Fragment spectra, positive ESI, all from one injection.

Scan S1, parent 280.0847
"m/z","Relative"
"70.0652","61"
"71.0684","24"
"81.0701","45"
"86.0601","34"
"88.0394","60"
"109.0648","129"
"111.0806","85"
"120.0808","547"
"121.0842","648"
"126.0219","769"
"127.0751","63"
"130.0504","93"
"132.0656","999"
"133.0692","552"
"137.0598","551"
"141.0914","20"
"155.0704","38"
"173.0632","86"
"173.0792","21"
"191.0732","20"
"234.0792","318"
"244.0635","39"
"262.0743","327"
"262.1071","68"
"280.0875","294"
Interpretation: A weak lead: FA 8:2;O2 amide of taurine, C10H17NO6S, [M+H]+. Estimated probability 0.59. Retention 7.7 min.
Peak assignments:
m/z 280.0875 C10H18NO6S+ precursor
m/z 262.0743 C10H16NO5S+
m/z 234.0792 C9H16NO4S+
m/z 173.0632 C8H13O2S+
m/z 137.0598 C8H9O2+
m/z 132.0656 C5H10NO3+
m/z 130.0504 C5H8NO3+
m/z 127.0751 C7H11O2+
m/z 126.0219 C2H8NO3S+
m/z 120.0808 C8H10N+
m/z 111.0806 C7H11O+
m/z 109.0648 C7H9O+
m/z 88.0394 C3H6NO2+
m/z 81.0701 C6H9+
m/z 70.0652 C4H8N+

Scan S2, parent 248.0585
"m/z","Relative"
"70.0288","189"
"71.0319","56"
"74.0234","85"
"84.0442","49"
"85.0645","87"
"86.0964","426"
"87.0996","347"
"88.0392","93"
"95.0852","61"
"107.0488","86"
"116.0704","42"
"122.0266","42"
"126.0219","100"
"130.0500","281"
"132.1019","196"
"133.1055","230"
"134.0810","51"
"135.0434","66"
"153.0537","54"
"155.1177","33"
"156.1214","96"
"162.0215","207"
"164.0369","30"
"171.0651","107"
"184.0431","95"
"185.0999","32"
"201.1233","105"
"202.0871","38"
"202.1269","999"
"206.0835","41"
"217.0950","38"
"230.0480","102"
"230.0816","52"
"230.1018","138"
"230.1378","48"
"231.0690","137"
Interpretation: Composition C9H14NO5S+; not identified further. This ion alone may not settle the call. Retention 7.7 min.

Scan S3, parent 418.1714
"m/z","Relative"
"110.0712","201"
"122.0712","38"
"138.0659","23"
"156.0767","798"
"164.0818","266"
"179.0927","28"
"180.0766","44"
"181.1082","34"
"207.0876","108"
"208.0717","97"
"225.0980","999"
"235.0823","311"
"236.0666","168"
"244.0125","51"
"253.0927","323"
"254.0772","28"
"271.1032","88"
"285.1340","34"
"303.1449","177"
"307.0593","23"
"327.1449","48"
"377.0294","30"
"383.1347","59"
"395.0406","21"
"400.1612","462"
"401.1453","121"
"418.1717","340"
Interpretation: [M+H]+ of C19H23N5O6; a weak lead is NC(CC(=O)O)C(=O)NC(Cc1cnc[nH]1)C(=O)NC(Cc1ccccc1)C(=O)O or something close to it. Estimated probability 0.52. Retention 7.7 min.
Possible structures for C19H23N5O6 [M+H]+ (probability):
NC(CC(=O)O)C(=O)NC(Cc1cnc[nH]1)C(=O)NC(Cc1ccccc1)C(=O)O, p=26%
something else, p=74%
Peak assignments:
m/z 418.1717 C19H24N5O6+ precursor
m/z 401.1453 C19H21N4O6+
m/z 400.1612 C19H22N5O5+
m/z 383.1347 C19H19N4O5+
m/z 327.1449 C17H19N4O3+
m/z 303.1449 C15H19N4O3+
m/z 271.1032 C10H15N4O5+
m/z 253.0927 C10H13N4O4+
m/z 236.0666 C10H10N3O4+
m/z 235.0823 C10H11N4O3+
m/z 225.0980 C9H13N4O3+
m/z 208.0717 C9H10N3O3+
m/z 207.0876 C9H11N4O2+
m/z 180.0766 C8H10N3O2+
m/z 164.0818 C8H10N3O+
m/z 156.0767 C6H10N3O2+
m/z 110.0712 C5H8N3+

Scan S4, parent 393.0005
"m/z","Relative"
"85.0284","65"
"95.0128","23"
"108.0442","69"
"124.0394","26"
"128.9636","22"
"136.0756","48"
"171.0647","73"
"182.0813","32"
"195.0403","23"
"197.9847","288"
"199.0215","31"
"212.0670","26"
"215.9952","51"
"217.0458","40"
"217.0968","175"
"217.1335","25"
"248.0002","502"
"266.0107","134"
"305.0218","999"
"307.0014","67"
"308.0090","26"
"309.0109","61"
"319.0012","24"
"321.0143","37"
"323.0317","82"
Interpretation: By mass alone: 108.0442 C6H6NO+, 85.0284 C4H5O2+. Retention 7.7 min.

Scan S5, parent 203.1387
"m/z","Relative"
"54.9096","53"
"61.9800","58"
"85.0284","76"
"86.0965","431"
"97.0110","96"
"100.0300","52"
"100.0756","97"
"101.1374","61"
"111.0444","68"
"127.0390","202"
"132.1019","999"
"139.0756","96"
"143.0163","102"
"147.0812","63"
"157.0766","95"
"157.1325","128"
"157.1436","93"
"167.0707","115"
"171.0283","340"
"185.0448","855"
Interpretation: [M+H]+ of C9H18N2O3; a weak lead is Ala-Leu, CC(C)CC(NC(=O)C(C)N)C(=O)O or something close to it. Retention 7.8 min.

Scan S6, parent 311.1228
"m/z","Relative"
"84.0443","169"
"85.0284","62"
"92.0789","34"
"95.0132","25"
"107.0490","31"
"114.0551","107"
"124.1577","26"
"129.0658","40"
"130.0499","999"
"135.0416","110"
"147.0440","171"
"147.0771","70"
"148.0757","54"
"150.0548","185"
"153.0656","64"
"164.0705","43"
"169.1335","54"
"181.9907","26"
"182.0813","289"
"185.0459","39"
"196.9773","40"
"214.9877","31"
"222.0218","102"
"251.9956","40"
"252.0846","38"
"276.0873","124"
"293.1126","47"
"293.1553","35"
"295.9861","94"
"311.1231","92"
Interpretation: Ion C14H19N2O6+, likely [M+H]+ of C14H18N2O6; structure open. Likely class: Carboxylic acids and derivatives. Estimated probability 0.77. Retention 7.8 min.
Peak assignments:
m/z 311.1231 C14H19N2O6+ precursor
m/z 293.1126 C14H17N2O5+
m/z 276.0873 C14H14NO5+
m/z 182.0813 C9H12NO3+
m/z 164.0705 C9H10NO2+
m/z 153.0656 C7H9N2O2+
m/z 150.0548 C8H8NO2+
m/z 148.0757 C9H10NO+
m/z 147.0771 C5H11N2O3+
m/z 147.0440 C9H7O2+
m/z 130.0499 C5H8NO3+
m/z 129.0658 C5H9N2O2+
m/z 114.0551 C5H8NO2+
m/z 85.0284 C4H5O2+
m/z 84.0443 C4H6NO+

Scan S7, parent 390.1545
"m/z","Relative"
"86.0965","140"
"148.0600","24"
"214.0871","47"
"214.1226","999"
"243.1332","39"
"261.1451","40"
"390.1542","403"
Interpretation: Neutral losses: C6H8O6 to 214.1226. By mass alone: 86.0965 C5H12N+. Retention 7.8 min.

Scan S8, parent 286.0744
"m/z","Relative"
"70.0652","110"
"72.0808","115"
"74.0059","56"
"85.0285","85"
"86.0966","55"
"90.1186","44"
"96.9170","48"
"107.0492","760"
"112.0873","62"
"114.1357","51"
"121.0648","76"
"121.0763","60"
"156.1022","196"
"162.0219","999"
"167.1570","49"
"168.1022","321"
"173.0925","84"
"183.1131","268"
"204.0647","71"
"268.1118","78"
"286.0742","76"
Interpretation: Best ion formula, uncertain: C12H16NO5S+. Estimated probability 0.51. Retention 7.8 min.
Peak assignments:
m/z 286.0742 C12H16NO5S+ precursor
m/z 204.0647 C11H10NO3+
m/z 168.1022 C9H14NO2+
m/z 162.0219 C5H8NO3S+
m/z 156.1022 C8H14NO2+
m/z 121.0648 C8H9O+
m/z 107.0492 C7H7O+
m/z 86.0966 C5H12N+
m/z 85.0285 C4H5O2+
m/z 74.0059 C2H4NS+
m/z 72.0808 C4H10N+
m/z 70.0652 C4H8N+

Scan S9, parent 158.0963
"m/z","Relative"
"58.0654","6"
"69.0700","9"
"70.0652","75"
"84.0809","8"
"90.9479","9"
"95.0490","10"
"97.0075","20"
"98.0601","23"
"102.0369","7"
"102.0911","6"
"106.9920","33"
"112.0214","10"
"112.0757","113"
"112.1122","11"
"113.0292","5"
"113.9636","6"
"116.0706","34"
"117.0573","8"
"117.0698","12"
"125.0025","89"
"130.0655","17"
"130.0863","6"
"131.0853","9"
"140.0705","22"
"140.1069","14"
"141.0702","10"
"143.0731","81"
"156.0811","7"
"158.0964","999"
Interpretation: Best ion formula, uncertain: C11H12N+. Retention 7.8 min.

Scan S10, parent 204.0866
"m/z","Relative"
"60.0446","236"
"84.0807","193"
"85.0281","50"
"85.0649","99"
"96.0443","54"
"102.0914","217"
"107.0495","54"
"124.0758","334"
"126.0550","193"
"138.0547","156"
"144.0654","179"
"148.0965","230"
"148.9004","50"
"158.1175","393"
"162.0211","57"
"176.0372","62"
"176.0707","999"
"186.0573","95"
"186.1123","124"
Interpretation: Composition C8H14NO5+; not identified further. A better scan would help confirm this. Estimated probability 0.90. Retention 7.8 min.
Peak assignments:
m/z 148.0965 C6H14NO3+
m/z 144.0654 C6H10NO3+
m/z 138.0547 C7H8NO2+
m/z 126.0550 C6H8NO2+
m/z 124.0758 C7H10NO+
m/z 107.0495 C7H7O+
m/z 102.0914 C5H12NO+
m/z 96.0443 C5H6NO+
m/z 85.0649 C5H9O+
m/z 85.0281 C4H5O2+
m/z 84.0807 C5H10N+
m/z 60.0446 C2H6NO+

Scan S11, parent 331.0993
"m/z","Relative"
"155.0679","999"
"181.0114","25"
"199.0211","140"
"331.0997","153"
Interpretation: Best ion formula, uncertain: C12H20NaO9+. Estimated probability 0.89. Retention 7.9 min.
Possible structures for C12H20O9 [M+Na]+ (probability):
CC(=O)CC(O)C(C)OC1OC(C(=O)O)C(O)C(O)C1O, p=14%
CC(C)(C)OC(=O)COC1OC(C(=O)O)C(O)C(O)C1O, p=5%
something else, p=81%
Peak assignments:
m/z 331.0997 C12H20NaO9+ precursor
m/z 199.0211 C6H8NaO6+
m/z 155.0679 C6H12NaO3+

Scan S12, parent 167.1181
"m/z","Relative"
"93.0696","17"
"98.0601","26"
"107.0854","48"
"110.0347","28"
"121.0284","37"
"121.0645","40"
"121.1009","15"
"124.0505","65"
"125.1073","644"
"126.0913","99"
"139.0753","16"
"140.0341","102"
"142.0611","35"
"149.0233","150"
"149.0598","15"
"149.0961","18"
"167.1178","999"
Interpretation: Best ion formula, uncertain: C9H15N2O+. This ion alone may not settle the call. Estimated probability 0.90. Retention 7.9 min.
Peak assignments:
m/z 167.1178 C9H15N2O+ precursor
m/z 126.0913 C7H12NO+
m/z 125.1073 C7H13N2+
m/z 121.0645 C8H9O+
m/z 107.0854 C8H11+
m/z 98.0601 C5H8NO+

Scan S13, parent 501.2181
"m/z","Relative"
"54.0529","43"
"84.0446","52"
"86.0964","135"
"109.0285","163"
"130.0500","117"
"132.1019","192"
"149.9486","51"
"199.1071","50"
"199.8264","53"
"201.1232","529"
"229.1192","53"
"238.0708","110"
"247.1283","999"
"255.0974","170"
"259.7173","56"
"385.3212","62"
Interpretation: Formula candidates: C21H33N4O10+ (score 0.31, explains 76%). By mass alone: 132.1019 C6H14NO2+, 130.0500 C5H8NO3+, 109.0285 C6H5O2+, 86.0964 C5H12N+, 84.0446 C4H6NO+. Retention 7.9 min.

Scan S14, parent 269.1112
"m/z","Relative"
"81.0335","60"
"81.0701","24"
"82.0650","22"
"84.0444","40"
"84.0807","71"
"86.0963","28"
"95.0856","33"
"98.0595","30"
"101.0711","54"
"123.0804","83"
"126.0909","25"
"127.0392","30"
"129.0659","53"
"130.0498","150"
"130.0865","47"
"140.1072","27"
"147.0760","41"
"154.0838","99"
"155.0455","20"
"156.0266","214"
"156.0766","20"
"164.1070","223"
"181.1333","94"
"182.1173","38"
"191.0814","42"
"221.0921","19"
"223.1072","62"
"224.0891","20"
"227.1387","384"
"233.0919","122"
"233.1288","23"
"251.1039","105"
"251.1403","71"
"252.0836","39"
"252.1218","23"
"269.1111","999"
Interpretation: Best ion formula, uncertain: C10H18N2NaO5+. This ion alone may not settle the call. Estimated probability 0.59. Retention 8.0 min.
Peak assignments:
m/z 269.1111 C10H18N2NaO5+ precursor
m/z 252.0836 C10H15NNaO5+
m/z 224.0891 C9H15NNaO4+
m/z 191.0814 C10H11N2O2+
m/z 182.1173 C10H16NO2+
m/z 156.0266 C4H7NNaO4+
m/z 155.0455 C6H7N2O3+
m/z 154.0838 C6H13NNaO2+
m/z 147.0760 C5H11N2O3+
m/z 140.1072 C8H14NO+
m/z 130.0865 C6H12NO2+
m/z 130.0498 C5H8NO3+
m/z 129.0659 C5H9N2O2+
m/z 127.0392 C6H7O3+
m/z 126.0909 C7H12NO+
m/z 123.0804 C8H11O+
m/z 101.0711 C4H9N2O+
m/z 98.0595 C5H8NO+
m/z 95.0856 C7H11+
m/z 86.0963 C5H12N+
m/z 84.0807 C5H10N+
m/z 84.0444 C4H6NO+
m/z 82.0650 C5H8N+
m/z 81.0701 C6H9+
m/z 81.0335 C5H5O+

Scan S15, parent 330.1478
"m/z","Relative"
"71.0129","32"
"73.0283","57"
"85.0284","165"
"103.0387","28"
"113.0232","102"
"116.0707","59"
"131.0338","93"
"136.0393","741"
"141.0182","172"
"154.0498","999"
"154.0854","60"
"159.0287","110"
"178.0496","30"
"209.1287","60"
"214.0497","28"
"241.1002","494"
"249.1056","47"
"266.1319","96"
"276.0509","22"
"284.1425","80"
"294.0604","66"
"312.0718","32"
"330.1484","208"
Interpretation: Best ion formula, uncertain: C14H24N3O4S+. A better scan would help confirm this. Estimated probability 0.89. Retention 8.0 min.
Peak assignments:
m/z 330.1484 C14H24N3O4S+ precursor
m/z 284.1425 C13H22N3O2S+
m/z 266.1319 C13H20N3OS+
m/z 249.1056 C13H17N2OS+
m/z 241.1002 C11H17N2O2S+
m/z 209.1287 C11H17N2O2+
m/z 154.0854 C8H12NO2+
m/z 154.0498 C7H8NO3+
m/z 141.0182 C6H5O4+
m/z 136.0393 C7H6NO2+
m/z 131.0338 C5H7O4+
m/z 116.0707 C5H10NO2+
m/z 113.0232 C5H5O3+
m/z 85.0284 C4H5O2+
m/z 73.0283 C3H5O2+

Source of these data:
Sample origin: Homo sapiens
Preparation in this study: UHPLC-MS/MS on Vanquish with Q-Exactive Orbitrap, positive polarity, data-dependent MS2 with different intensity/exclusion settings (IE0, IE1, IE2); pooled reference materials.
Material: urine
Treatment: smokers
Method: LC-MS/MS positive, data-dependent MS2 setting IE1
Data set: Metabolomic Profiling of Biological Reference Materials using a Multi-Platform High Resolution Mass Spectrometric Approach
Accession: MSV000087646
